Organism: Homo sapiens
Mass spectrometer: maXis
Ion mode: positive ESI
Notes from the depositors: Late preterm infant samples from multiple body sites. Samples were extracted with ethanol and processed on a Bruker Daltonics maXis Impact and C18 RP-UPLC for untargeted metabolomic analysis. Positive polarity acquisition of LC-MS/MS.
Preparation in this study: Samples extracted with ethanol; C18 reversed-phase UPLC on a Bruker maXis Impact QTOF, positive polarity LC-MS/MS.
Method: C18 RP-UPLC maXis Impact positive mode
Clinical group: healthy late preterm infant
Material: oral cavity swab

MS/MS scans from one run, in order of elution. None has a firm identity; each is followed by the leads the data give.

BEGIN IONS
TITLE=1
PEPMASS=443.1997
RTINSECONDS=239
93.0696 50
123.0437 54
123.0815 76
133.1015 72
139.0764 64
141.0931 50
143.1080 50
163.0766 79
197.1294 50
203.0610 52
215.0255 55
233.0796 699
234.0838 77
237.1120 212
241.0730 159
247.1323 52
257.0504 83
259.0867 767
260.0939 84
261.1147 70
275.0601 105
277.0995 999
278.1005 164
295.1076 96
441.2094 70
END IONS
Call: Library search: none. Candidate ion formulas, none certain: C24H31N2O4S+ 0.09.

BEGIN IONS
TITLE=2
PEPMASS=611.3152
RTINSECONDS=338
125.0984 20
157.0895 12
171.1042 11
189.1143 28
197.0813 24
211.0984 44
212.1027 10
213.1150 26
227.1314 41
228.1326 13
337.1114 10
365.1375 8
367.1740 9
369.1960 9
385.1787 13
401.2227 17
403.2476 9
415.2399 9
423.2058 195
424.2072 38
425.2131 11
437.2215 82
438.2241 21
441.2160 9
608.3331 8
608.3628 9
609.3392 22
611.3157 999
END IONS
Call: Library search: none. Formula: undetermined.

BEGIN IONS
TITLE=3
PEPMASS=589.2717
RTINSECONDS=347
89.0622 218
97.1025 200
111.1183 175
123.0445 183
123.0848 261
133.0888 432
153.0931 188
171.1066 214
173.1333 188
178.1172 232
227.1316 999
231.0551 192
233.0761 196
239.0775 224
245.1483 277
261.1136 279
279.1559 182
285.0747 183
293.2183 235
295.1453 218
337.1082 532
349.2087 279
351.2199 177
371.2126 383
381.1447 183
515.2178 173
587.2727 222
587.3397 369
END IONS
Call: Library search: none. Formula: undetermined. Fragments with one fitting formula: 111.1183 C8H15+, 97.1025 C7H13+.

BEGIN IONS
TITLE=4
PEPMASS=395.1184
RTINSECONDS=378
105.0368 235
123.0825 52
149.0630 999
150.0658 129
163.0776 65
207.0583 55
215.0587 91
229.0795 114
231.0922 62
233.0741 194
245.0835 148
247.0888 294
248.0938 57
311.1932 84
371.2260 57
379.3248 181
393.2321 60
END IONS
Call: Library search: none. Candidate ion formulas, none certain: C19H18F3N2O4+ 0.20; C20H19N4O3S+ 0.10. Fragments with one fitting formula: 123.0825 C8H11O+.
